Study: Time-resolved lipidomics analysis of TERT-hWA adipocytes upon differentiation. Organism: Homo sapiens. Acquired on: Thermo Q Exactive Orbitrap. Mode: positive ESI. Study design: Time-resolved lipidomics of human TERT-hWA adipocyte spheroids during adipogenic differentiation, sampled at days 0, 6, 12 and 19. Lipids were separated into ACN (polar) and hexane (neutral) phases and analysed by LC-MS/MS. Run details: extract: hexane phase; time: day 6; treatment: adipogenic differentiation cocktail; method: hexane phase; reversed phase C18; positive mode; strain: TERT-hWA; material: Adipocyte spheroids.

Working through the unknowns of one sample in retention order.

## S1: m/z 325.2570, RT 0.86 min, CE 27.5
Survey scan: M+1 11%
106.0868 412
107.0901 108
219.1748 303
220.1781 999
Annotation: Composition C19H34NO3+; not identified further. What was isolated is the M+1 isotope of that ion.

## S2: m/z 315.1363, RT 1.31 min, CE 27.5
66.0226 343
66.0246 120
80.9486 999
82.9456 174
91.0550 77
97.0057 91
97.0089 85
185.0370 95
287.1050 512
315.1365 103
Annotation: Composition C17H24KO3+; not identified further. Another ion of the same compound would help confirm this. Much of the strong signal is not assigned to this ion. The spectrum may be mixed.

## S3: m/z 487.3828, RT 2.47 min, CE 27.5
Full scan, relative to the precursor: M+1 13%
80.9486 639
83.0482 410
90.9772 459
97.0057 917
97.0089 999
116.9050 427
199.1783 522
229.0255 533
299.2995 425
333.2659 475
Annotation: Tentative composition C27H52NO6+. What was isolated is the M+1 isotope of that ion.

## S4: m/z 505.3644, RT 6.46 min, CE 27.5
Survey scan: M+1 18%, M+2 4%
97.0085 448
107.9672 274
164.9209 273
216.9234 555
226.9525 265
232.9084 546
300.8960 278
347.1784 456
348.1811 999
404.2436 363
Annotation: No formula scored well. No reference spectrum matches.

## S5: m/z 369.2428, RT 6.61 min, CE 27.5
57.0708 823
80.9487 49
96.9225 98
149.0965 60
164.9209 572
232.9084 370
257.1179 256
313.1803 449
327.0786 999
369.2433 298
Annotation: Tentative composition C24H33O3+. Possibly formed in the source. The spectrum may be mixed.

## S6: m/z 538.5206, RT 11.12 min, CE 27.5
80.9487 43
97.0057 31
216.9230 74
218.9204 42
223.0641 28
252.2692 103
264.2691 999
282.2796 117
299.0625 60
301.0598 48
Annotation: Probably Cer 34:1;O2, C34H67NO3, as [M+H]+. Estimated probability 0.74. The spectrum may be mixed.
Annotated peaks: m/z 252.2692 C17H34N+; m/z 264.2691 C18H34N+; m/z 282.2796 C18H36NO+

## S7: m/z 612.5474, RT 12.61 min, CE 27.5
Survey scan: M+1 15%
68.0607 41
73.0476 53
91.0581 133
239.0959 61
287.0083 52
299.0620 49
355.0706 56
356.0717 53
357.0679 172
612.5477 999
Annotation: No formula scored well. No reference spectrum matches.

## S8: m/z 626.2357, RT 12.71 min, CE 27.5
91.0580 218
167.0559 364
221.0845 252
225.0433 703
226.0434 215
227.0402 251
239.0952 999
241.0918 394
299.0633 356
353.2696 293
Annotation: No formula scored well. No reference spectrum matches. The spectrum may be mixed.

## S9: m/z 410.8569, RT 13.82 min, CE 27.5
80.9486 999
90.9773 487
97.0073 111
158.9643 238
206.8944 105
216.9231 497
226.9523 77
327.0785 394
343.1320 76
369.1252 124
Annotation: Reads as salt cluster ion (C4H4O8Cl2Na7+). Estimated probability 0.89.

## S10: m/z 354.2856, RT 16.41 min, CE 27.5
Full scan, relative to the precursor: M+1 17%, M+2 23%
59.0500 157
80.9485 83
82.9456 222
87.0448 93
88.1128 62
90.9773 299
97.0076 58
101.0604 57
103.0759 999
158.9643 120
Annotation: Tentatively CCCCOCCOCCOCOCCOCCOCCCC (C17H36O6, [M+NH4]+). Estimated probability 0.61.
Ranked candidates for C17H36O6 [M+NH4]+: CCCCOCCOCCOCOCCOCCOCCCC: 61%; not listed: 39%
Annotated peaks: m/z 59.0500 C3H7O+; m/z 87.0448 C4H7O2+; m/z 101.0604 C5H9O2+; m/z 103.0759 C5H11O2+

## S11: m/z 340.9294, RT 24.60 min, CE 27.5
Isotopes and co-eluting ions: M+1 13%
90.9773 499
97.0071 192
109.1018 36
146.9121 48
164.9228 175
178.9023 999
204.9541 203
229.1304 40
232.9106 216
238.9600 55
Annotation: Likely inorganic or metal-containing ion. Estimated probability 0.80.

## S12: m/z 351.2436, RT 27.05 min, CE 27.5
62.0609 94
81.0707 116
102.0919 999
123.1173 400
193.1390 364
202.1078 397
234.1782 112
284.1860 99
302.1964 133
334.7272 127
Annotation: Fragments with one fitting formula: 123.1173 C9H15+, 102.0919 C5H12NO+, 81.0707 C6H9+. No formula scored well. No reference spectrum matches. The spectrum may be mixed.

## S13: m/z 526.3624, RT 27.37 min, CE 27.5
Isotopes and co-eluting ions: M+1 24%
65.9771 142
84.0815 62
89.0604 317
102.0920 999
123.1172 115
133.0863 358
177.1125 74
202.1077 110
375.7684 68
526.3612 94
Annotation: Likely multiply charged ion. Another ion of the same compound would help confirm this. Estimated probability 0.90.

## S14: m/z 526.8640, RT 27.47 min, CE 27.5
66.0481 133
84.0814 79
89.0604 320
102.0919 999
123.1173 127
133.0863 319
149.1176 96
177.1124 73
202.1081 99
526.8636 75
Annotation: Fragments with one fitting formula: 149.1176 C7H17O3+, 133.0863 C6H13O3+, 123.1173 C9H15+, 102.0919 C5H12NO+, 89.0604 C4H9O2+, 84.0814 C5H10N+. Often a marker: 133.0863 (polyethylene glycol unit), 89.0604 (polyethylene glycol unit); isomers are possible. No formula scored well. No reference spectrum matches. The spectrum may be mixed.
